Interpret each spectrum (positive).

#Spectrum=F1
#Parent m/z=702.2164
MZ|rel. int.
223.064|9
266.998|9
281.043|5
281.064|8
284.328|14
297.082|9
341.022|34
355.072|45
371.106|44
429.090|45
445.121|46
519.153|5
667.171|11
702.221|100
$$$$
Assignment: Reads as siloxane background ion. Estimated probability 0.95. Eluted at 288 s.

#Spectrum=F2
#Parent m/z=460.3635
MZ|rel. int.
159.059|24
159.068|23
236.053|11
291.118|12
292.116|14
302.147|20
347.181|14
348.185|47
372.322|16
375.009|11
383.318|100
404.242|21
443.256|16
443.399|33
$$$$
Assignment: Tentative composition C25H50NO6+. Eluted at 287 s.

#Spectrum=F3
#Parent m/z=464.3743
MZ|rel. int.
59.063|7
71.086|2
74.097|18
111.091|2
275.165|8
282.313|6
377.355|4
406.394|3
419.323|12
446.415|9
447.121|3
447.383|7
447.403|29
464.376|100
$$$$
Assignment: Fragments with one fitting formula: 111.091 C6H11N2+, 74.097 C4H12N+, 71.086 C5H11+. Eluted at 290 s.

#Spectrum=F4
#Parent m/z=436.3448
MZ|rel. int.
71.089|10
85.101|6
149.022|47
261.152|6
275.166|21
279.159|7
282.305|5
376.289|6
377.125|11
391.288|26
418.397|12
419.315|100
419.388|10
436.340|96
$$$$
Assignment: The ion is C26H46NO4+. A better scan would help confirm this. Eluted at 290 s.

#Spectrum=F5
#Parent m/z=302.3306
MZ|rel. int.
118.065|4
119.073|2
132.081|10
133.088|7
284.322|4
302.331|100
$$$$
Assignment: Unassigned. Eluted at 302 s.

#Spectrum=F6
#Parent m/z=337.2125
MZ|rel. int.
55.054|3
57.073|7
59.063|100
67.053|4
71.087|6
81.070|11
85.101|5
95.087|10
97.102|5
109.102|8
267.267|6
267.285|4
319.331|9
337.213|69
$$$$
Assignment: Fragments with one fitting formula: 109.102 C8H13+, 85.101 C6H13+, 81.070 C6H9+. Eluted at 299 s.

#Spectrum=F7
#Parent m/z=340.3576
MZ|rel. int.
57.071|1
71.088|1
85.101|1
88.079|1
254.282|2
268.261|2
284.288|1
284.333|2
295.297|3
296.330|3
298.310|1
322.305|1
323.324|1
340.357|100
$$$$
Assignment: Tentative composition C22H46NO+. A better scan would help confirm this. Eluted at 289 s.

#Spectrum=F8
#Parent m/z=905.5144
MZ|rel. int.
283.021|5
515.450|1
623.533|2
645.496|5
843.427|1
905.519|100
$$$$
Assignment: Ion C47H79NaO13P+, likely [M+Na]+ of C47H79O13P; structure open. Estimated probability 0.78. Eluted at 313 s.

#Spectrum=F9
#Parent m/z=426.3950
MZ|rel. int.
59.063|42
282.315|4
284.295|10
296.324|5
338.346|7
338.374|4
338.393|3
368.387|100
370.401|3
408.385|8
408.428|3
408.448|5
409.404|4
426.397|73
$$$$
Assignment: The ion is C26H52NO3+. A better scan would help confirm this. Estimated probability 0.96. Eluted at 313 s.
Assigned peaks: 426.397 precursor; 408.385 C26H50NO2+; 368.387 C24H50NO+; 284.295 C18H38NO+; 282.315 C19H40N+

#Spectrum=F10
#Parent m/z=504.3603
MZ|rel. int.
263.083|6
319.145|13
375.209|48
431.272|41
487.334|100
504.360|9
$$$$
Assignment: Tentative composition C30H51NO3P+. This ion alone may not settle the call. Estimated probability 0.78. Eluted at 297 s.
Assigned peaks: 504.360 precursor; 487.334 C30H48O3P+; 431.272 C26H40O3P+; 375.209 C22H32O3P+; 319.145 C18H24O3P+; 263.083 C14H16O3P+

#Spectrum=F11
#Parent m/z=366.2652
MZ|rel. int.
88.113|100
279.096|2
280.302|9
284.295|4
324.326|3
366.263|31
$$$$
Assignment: Tentative composition C21H36NO4+. A better scan would help confirm this. Estimated probability 0.69. Eluted at 292 s.
Assigned peaks: 366.263 precursor; 88.113 C5H14N+

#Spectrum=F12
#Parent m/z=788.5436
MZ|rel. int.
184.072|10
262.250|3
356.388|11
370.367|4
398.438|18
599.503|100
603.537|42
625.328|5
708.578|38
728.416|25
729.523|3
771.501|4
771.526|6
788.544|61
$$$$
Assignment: Ion C42H79NO10P+, likely [M+H]+ of C42H78NO10P; structure open. A better scan would help confirm this. Estimated probability 0.78. Eluted at 311 s.
Assigned peaks: 788.544 precursor; 708.578 C42H78NO7+; 603.537 C39H71O4+; 599.503 C39H67O4+; 370.367 C23H48NO2+; 356.388 C23H50NO+; 184.072 C5H15NO4P+

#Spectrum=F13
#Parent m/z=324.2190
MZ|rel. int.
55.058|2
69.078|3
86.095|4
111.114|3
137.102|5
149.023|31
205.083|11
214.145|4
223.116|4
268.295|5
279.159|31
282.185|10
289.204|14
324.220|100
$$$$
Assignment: Tentative composition C18H30NO4+. A better scan would help confirm this. Estimated probability 0.88. Eluted at 315 s.
Assigned peaks: 324.220 precursor; 289.204 C18H27NO2+•; 279.159 C16H23O4+; 149.023 C8H5O3+
Structure candidates for C18H26O4 [M+NH4]+, most likely first: Dipentyl phthalate, CCCCCOC(=O)c1ccccc1C(=O)OCCCCC: 0.07; 1-O-butyl 4-O-hexyl benzene-1,4-dicarboxylate, CCCCCCOC(=O)c1ccc(C(=O)OCCCC)cc1: 0.04; none of these: 0.89

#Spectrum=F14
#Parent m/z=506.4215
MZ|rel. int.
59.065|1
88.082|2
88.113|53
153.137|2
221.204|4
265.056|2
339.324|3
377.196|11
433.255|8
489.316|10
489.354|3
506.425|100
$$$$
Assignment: Fragments with one fitting formula: 88.113 C5H14N+. Ranked ion formulas (unconfirmed): C31H56NO4+ 0.25. Eluted at 291 s.

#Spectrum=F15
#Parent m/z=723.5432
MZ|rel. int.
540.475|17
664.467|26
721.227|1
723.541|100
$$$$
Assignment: A weak lead: SM 34:2;O2, C39H77N2O6P, [M+Na]+. Estimated probability 0.55. Eluted at 316 s.
Assigned peaks: 723.541 precursor; 664.467 C36H68NNaO6P+

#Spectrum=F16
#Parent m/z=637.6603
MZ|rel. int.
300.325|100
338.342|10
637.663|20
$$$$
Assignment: Tentative composition C41H85N2O2+. Estimated probability 0.59. Eluted at 300 s.
Assigned peaks: 637.663 precursor; 338.342 C22H44NO+; 300.325 C19H42NO+

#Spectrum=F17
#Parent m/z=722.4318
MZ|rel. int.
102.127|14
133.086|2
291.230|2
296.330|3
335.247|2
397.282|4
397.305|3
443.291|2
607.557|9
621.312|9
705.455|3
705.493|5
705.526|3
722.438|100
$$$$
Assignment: Fragments with one fitting formula: 133.086 C6H13O3+, 102.127 C6H16N+. Eluted at 288 s.

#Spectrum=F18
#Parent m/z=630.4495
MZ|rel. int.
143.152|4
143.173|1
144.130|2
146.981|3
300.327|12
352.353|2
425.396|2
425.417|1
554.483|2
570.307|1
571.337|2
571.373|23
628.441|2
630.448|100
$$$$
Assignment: Ion C32H66NNaO7P+, likely [M+Na]+ of C32H66NO7P; structure open. Likely class: Glycerophospholipids. A better scan would help confirm this. Estimated probability 0.90. Eluted at 298 s.
Assigned peaks: 571.373 C29H57NaO7P+; 300.327 C19H42NO+; 146.981 C2H5NaO4P+

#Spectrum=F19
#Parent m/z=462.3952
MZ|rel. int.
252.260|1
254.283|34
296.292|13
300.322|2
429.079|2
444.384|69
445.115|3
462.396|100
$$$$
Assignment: Ion C29H52NO3+, likely [M+H]+ of C29H51NO3; structure open. Estimated probability 0.72. Eluted at 297 s.
Assigned peaks: 462.396 precursor; 444.384 C29H50NO2+; 254.283 C17H36N+

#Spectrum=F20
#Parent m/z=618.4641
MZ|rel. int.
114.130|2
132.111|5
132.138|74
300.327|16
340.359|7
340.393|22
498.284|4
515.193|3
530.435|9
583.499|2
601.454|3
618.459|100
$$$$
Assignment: Fragments with one fitting formula: 132.138 C7H18NO+. Ranked ion formulas (unconfirmed): C39H60N3O3+ 0.16. Eluted at 300 s.

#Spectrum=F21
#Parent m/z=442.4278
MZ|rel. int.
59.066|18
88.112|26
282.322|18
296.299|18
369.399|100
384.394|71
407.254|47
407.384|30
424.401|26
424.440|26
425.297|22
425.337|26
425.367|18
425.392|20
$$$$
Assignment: Fragments with one fitting formula: 88.112 C5H14N+. Eluted at 313 s.

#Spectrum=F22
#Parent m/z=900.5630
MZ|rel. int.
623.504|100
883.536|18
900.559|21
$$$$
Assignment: Ion C47H83NO13P+, likely [M+NH4]+ of C47H79O13P; structure open. Estimated probability 0.90. Eluted at 311 s.
Assigned peaks: 900.559 precursor; 883.536 C47H80O13P+

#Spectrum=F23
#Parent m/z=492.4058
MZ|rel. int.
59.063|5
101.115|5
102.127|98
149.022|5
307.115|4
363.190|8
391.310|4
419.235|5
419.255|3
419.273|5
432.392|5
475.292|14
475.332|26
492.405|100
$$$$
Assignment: Tentative composition C30H54NO4+. A better scan would help confirm this. Estimated probability 0.80. Eluted at 293 s.
Assigned peaks: 492.405 precursor; 149.022 C8H5O3+

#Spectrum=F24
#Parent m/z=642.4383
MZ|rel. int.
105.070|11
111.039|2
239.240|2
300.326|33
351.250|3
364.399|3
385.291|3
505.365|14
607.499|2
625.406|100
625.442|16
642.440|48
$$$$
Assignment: Tentative composition C37H61N3O4P+. A better scan would help confirm this. Eluted at 300 s.

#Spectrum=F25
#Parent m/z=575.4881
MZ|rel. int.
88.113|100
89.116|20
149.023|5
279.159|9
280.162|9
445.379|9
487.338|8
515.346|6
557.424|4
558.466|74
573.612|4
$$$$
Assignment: Fragments with one fitting formula: 88.113 C5H14N+. Ranked ion formulas (unconfirmed): C34H63N4O3+ 0.49. Eluted at 297 s.

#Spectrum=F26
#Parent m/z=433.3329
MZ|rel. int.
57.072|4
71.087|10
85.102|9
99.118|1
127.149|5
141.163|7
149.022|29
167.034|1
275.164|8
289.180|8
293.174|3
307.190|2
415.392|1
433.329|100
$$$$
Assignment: Ion C27H45O4+, likely [M+H]+ of C27H44O4; structure open. Estimated probability 1.00. Eluted at 309 s.
Assigned peaks: 433.329 precursor; 307.190 C18H27O4+; 293.174 C17H25O4+; 289.180 C18H25O3+; 275.164 C17H23O3+; 167.034 C8H7O4+; 149.022 C8H5O3+; 141.163 C10H21+; 127.149 C9H19+; 85.102 C6H13+
Structure candidates for C27H44O4 [M+H]+, most likely first: 2-O-decyl 1-O-nonyl benzene-1,2-dicarboxylate, CCCCCCCCCCOC(=O)c1ccccc1C(=O)OCCCCCCCCC: 0.30; CC(C)CCCCCCCOC(=O)c1ccccc1C(=O)OCCCCCCC(C)C: 0.03; CC(CCCOC(=O)c1ccccc1C(=O)OCCC(C)CC(C)(C)C)CC(C)(C)C (in silico): 0.03; none of these: 0.64

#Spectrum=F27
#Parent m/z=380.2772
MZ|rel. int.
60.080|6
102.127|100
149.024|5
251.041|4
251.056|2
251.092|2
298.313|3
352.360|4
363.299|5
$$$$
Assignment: Fragments with one fitting formula: 102.127 C6H16N+, 60.080 C3H10N+. Ranked ion formulas (unconfirmed): C17H38N3O6+ 0.12. Eluted at 299 s.

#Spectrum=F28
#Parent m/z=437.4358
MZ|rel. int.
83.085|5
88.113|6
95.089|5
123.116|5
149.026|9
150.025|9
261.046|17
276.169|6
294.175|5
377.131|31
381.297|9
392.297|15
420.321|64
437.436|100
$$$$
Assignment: Fragments with one fitting formula: 123.116 C9H15+, 88.113 C5H14N+, 83.085 C6H11+. Eluted at 290 s.

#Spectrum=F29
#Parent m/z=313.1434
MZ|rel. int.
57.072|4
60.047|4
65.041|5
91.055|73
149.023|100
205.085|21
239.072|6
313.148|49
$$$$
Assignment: [M+H]+ of C19H20O4; probably Benzyl butyl phthalate, CCCCOC(=O)c1ccccc1C(=O)OCc1ccccc1 or a near isomer. Estimated probability 0.72. Eluted at 292 s.
Assigned peaks: 205.085 C12H13O3+; 149.023 C8H5O3+; 91.055 C7H7+
Structure candidates for C19H20O4 [M+H]+, most likely first: Benzyl butyl phthalate, CCCCOC(=O)c1ccccc1C(=O)OCc1ccccc1: 0.72; none of these: 0.28

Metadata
Sample origin: Mus musculus
Study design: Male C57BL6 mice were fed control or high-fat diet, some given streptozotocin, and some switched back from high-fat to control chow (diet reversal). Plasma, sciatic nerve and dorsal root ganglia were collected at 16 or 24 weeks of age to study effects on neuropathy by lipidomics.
Sample: treatment: high-fat diet plus streptozotocin, diet reversed to control; strain: C57BL/6; time: 24 weeks of age; material: dorsal root ganglia
Data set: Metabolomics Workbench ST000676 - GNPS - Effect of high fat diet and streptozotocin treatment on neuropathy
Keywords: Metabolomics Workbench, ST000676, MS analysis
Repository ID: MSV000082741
